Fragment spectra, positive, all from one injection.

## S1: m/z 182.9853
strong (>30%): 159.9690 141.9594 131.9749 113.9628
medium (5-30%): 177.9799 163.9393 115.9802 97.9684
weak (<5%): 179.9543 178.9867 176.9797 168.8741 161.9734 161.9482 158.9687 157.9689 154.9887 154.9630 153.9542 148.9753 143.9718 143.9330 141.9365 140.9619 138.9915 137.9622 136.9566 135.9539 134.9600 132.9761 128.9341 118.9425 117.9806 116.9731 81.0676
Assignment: Likely inorganic or metal-containing ion. Observed at 10.5 min.

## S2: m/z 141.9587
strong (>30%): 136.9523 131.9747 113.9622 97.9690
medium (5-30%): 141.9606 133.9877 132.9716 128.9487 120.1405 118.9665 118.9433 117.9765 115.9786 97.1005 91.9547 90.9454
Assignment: Likely inorganic or metal-containing ion. Observed at 10.6 min.

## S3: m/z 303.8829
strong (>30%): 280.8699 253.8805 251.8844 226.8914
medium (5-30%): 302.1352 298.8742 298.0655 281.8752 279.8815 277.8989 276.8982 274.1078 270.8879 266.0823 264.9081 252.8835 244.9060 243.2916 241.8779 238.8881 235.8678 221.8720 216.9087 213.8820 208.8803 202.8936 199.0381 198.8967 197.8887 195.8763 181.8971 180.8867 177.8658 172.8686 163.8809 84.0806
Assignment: Likely inorganic or metal-containing ion. Observed at 10.7 min.

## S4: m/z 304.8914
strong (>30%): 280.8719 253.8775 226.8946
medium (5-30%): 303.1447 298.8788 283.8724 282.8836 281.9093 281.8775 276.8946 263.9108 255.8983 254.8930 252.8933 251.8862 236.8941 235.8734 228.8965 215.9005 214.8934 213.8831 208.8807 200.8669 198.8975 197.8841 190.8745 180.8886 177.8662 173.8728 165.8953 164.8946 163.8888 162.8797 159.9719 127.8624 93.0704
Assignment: Likely inorganic or metal-containing ion. Observed at 10.7 min.

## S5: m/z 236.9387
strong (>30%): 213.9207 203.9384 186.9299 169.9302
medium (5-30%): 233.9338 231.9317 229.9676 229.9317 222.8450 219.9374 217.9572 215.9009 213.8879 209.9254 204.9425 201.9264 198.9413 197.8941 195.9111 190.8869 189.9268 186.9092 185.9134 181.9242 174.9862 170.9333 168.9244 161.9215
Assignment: Likely inorganic or metal-containing ion. Observed at 10.7 min.

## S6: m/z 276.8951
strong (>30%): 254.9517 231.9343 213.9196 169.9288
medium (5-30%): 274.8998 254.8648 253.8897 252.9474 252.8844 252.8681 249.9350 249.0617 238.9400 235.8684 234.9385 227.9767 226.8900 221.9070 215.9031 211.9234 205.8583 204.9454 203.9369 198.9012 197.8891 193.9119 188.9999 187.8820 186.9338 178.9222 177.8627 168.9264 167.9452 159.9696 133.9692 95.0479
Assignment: Likely inorganic or metal-containing ion. Observed at 10.8 min.

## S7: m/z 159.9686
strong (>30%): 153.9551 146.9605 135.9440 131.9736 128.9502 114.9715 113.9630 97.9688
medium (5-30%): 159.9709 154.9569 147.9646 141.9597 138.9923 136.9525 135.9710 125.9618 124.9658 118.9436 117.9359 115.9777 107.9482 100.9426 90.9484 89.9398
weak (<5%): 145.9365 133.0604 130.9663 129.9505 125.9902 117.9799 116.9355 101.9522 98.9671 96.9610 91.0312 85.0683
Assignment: Likely inorganic or metal-containing ion. Observed at 10.9 min.

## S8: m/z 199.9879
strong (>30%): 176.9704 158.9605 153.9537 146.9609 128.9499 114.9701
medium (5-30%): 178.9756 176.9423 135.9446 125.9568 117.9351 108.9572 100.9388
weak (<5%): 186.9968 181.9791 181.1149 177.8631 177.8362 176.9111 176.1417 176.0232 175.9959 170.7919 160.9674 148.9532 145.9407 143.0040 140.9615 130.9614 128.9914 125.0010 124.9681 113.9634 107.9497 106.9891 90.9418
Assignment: Likely inorganic or metal-containing ion. Observed at 10.9 min.

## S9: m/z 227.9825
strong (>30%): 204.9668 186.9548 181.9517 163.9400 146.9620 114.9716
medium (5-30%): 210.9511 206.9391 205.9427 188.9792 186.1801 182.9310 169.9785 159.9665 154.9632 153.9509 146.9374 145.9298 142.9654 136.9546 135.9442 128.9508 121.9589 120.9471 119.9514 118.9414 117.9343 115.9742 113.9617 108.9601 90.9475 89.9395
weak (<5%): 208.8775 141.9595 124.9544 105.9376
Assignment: Likely inorganic or metal-containing ion. Observed at 10.9 min.

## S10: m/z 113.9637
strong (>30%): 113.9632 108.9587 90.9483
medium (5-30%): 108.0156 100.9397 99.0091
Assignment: Likely inorganic or metal-containing ion. Observed at 10.9 min.

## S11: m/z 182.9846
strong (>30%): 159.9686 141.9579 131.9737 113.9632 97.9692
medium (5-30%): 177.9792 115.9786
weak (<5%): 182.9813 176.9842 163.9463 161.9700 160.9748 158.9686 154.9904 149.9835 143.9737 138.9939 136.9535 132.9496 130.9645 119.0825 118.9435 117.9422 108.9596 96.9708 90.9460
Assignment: Likely inorganic or metal-containing ion. Observed at 11.0 min.

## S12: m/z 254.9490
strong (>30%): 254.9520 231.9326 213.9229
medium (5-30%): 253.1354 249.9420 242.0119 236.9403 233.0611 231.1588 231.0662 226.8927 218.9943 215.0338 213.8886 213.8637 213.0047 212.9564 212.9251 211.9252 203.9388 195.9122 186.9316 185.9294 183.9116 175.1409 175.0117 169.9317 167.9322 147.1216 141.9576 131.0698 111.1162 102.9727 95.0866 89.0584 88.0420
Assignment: Likely inorganic or metal-containing ion. Observed at 11.0 min.

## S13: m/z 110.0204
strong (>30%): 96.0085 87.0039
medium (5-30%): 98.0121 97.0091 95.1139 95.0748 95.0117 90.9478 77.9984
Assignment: Reads as magnesium adduct ion (MgC2H4N3O+). This scan alone may not settle the call. Observed at 11.1 min.

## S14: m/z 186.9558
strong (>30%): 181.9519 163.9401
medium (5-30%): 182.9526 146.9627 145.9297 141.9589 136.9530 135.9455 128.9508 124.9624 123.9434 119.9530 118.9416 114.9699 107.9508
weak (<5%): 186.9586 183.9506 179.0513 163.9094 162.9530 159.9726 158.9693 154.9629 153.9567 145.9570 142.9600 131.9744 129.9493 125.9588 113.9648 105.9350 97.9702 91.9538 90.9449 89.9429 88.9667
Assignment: Likely inorganic or metal-containing ion. Observed at 11.1 min.

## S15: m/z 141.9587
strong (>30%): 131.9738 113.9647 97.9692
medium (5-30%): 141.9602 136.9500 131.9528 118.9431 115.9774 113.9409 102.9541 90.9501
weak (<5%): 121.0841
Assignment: Likely inorganic or metal-containing ion. Observed at 11.2 min.

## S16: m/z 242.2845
strong (>30%): 242.2838 [C16H36N+ precursor]
medium (5-30%): 184.8845 85.1005 [C6H13+ (loss of C10H23N)]
weak (<5%): 240.5386
Assignment: Tentative composition C16H36N+. This scan alone may not settle the call. Observed at 11.7 min.

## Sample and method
Organism: Homo sapiens
Mass spectrometer: maXis
Preparation in this study: Fecal extracts analysed by untargeted LC-MS/MS on a Bruker maXis qTOF mass spectrometer.
Plant types per week: fewer than 5
Material: feces
Method: maXis qTOF LC-MS/MS
Study: Feature-Based Molecular Networking Workshop - American Gut subset with metadata for plant consumption
Keywords: AMG, workshop, feature-based molecular networking
Repository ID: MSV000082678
